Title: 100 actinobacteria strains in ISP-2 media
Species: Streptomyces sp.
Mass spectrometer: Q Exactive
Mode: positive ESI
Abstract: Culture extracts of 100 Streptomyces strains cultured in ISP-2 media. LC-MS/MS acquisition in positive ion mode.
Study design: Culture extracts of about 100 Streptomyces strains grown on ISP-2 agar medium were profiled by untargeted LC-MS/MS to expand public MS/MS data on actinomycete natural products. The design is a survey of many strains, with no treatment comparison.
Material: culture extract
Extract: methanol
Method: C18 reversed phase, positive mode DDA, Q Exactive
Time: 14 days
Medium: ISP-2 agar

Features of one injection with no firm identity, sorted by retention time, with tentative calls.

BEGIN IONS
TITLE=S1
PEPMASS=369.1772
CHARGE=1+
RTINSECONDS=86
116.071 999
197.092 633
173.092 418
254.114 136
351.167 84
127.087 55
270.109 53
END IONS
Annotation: Tentative composition C16H25N4O6+.
Annotated peaks: 116.071: C5H10NO2+ | 127.087: C6H11N2O+ | 173.092: C7H13N2O3+ | 197.092: C9H13N2O3+ | 254.114: C11H16N3O4+ | 270.109: C11H16N3O5+ | 351.167: C16H23N4O5+

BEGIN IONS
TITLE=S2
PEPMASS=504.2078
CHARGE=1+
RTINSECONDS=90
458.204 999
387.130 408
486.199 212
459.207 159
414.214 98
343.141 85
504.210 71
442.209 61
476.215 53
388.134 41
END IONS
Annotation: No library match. No formula scored well. Mass differences fit H2O to 486.199, CH2O2 to 458.204.

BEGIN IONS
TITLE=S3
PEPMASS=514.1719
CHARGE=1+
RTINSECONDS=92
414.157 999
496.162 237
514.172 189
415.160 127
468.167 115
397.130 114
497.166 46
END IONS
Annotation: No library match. No formula scored well. Mass differences fit H2O to 496.162, CH2O2 to 468.167.

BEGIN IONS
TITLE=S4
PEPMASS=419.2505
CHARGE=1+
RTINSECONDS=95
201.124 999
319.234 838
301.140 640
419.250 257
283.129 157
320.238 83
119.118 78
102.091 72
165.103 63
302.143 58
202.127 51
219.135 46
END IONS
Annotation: Tentatively bisucaberin B, NCCCCCN(O)C(=O)CCC(=O)NCCCCCN(O)C(=O)CCC(=O)O (C18H34N4O7, [M+H]+).
Candidates for C18H34N4O7 [M+H]+, with the chance of each: bisucaberin B, NCCCCCN(O)C(=O)CCC(=O)NCCCCCN(O)C(=O)CCC(=O)O (0.60) | none of these (0.40)
Annotated peaks: 102.091: C5H12NO+ | 119.118: C5H15N2O+ | 165.103: C9H13N2O+ | 201.124: C9H17N2O3+ | 219.135: C9H19N2O4+ | 301.140: C13H21N2O6+ | 319.234: C14H31N4O4+ | 419.250: precursor

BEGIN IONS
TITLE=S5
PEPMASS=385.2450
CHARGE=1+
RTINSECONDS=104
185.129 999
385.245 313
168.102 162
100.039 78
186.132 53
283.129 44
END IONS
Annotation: Likely formula C18H32N4O5 ([M+H]+, ion C18H33N4O5+).
Annotated peaks: 100.039: C4H6NO2+ | 168.102: C9H14NO2+ | 185.129: C9H17N2O2+ | 283.129: C13H19N2O5+ | 385.245: precursor

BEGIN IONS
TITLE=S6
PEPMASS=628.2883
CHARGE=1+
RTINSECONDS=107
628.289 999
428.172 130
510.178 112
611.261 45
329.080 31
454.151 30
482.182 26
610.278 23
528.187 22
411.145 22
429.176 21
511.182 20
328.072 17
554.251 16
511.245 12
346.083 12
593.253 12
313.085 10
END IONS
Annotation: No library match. Tentative formulas, best first: C32H42N3O10+, score 0.31. Mass differences fit NH3 to 611.261, H2O to 610.278.

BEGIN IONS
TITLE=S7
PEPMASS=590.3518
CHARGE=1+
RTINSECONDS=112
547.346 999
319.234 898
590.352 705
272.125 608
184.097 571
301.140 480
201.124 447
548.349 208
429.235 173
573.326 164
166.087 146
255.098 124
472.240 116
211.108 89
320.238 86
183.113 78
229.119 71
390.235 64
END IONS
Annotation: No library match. No formula scored well. Mass differences fit NH3 to 573.326, HNCO to 547.346.

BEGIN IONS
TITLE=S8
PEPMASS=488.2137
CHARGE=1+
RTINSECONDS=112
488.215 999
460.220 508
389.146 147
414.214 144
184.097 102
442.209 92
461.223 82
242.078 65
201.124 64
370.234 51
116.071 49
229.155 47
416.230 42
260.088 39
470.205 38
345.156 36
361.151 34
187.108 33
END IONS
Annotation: Likely formula C23H29N5O7 ([M+H]+, ion C23H30N5O7+).
Annotated peaks: 116.071: C5H10NO2+ | 184.097: C9H14NO3+ | 187.108: C8H15N2O3+ | 201.124: C9H17N2O3+ | 229.155: C11H21N2O3+ | 242.078: C9H12N3O5+ | 260.088: C9H14N3O6+ | 345.156: C17H21N4O4+ | 361.151: C17H21N4O5+ | 389.146: C18H21N4O6+ | 414.214: C21H28N5O4+ | 416.230: C21H30N5O4+ | 442.209: C22H28N5O5+ | 460.220: C22H30N5O6+ | 470.205: C23H28N5O6+ | 488.215: precursor

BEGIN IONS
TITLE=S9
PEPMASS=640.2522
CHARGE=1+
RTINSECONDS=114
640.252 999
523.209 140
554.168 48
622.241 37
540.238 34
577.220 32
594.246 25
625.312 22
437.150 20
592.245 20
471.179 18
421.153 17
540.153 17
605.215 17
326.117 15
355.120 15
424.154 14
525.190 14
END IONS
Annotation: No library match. No formula scored well. Mass differences fit H2O to 622.241, H2O + NH3 to 605.215, CH2O2 to 594.246.

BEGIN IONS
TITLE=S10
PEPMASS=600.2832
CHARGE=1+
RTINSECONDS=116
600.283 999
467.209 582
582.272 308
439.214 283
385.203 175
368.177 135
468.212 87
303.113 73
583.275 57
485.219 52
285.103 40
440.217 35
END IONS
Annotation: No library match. Tentative formulas, best first: C32H43ClN3O6+, score 0.09. Mass differences fit H2O to 582.272.

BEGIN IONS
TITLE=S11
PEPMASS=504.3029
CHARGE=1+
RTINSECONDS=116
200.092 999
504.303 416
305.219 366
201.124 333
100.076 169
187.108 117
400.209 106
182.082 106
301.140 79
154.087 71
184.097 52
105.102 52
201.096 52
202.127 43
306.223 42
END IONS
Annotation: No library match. No formula scored well. Fragments with one fitting formula: 154.087 C8H12NO2+, 105.102 C4H13N2O+, 100.076 C5H10NO+.

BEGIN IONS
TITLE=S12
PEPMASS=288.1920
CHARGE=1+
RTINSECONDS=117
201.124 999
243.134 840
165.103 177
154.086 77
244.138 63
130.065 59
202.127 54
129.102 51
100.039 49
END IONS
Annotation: Likely formula C13H25N3O4 ([M+H]+, ion C13H26N3O4+). A better scan would help confirm this.
Candidates for C13H25N3O4 [M+H]+, with the chance of each: Val-Gly-Ile, CCC(C)C(NC(=O)CNC(=O)C(N)C(C)C)C(=O)O (0.13) | Val-Gly-Leu, CC(C)CC(NC(=O)CNC(=O)C(N)C(C)C)C(=O)O (0.04) | none of these (0.83)
Annotated peaks: 100.039: C4H6NO2+ | 129.102: C6H13N2O+ | 130.065: C9H8N+ | 154.086: C8H12NO2+ | 201.124: C9H17N2O3+ | 243.134: C11H19N2O4+

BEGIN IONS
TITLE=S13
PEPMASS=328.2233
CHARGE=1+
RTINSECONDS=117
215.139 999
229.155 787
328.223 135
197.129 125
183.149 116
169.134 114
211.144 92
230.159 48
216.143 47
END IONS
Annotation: [M+H]+ of C16H29N3O4; a weak lead is CCC(C)C(NC(=O)C1CCCN1C(=O)C(N)C(C)C)C(=O)O or something close to it.
Candidates for C16H29N3O4 [M+H]+, with the chance of each: Ile-Pro-Val, CCC(C)C(N)C(=O)N1CCCC1C(=O)NC(C(=O)O)C(C)C (0.28) | Leu-Pro-Val, CC(C)CC(N)C(=O)N1CCCC1C(=O)NC(C(=O)O)C(C)C (0.14) | Diprotin B, CC(C)CC(NC(=O)C1CCCN1C(=O)C(N)C(C)C)C(=O)O (0.08) | CCC(C)C(NC(=O)C1CCCN1C(=O)C(N)C(C)C)C(=O)O (0.06) | none of these (0.44)
Annotated peaks: 169.134: C9H17N2O+ | 183.149: C10H19N2O+ | 197.129: C10H17N2O2+ | 211.144: C11H19N2O2+ | 215.139: C10H19N2O3+ | 229.155: C11H21N2O3+ | 328.223: precursor

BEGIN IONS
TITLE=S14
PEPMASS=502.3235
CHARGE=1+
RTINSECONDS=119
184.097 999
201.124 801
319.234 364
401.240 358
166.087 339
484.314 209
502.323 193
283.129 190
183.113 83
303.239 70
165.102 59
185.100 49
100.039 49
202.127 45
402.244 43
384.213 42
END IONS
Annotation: Likely NCCCCCN(O)C(=O)CCC(=O)NCCCCCN(O)C(=O)CCC(=O)NCCCCC=O (C23H43N5O7, [M+H]+). Class: Fatty Acyls.
Candidates for C23H43N5O7 [M+H]+, with the chance of each: NCCCCCN(O)C(=O)CCC(=O)NCCCCCN(O)C(=O)CCC(=O)NCCCCC=O (0.71) | none of these (0.29)
Annotated peaks: 100.039: C4H6NO2+ | 165.102: C9H13N2O+ | 166.087: C9H12NO2+ | 183.113: C9H15N2O2+ | 184.097: C9H14NO3+ from *C(=O)CCC(=O)NCCCCC=O | 201.124: C9H17N2O3+ from *C(=O)CCC(=O)N(O)CCCCCN | 283.129: C13H19N2O5+ | 303.239: C14H31N4O3+ | 319.234: C14H31N4O4+ from *N(O)CCCCCNC(=O)CCC(=O)N(O)CCCCCN | 384.213: C18H30N3O6+ from *C(=O)CCC(=O)NCCCCCN(O)C(=O)CCC(=O)NCCCCC=O | 401.240: C18H33N4O6+ from *C(=O)CCC(=O)N(O)CCCCCNC(=O)CCC(=O)N(O)CCCCCN | 484.314: C23H42N5O6+ | 502.323: precursor

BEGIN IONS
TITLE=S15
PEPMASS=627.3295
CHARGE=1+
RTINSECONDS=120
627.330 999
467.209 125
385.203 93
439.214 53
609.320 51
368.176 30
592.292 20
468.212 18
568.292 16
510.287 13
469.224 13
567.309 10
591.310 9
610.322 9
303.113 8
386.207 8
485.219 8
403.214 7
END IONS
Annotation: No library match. No formula scored well. Mass differences fit H2O to 609.320, H2O + NH3 to 592.292.
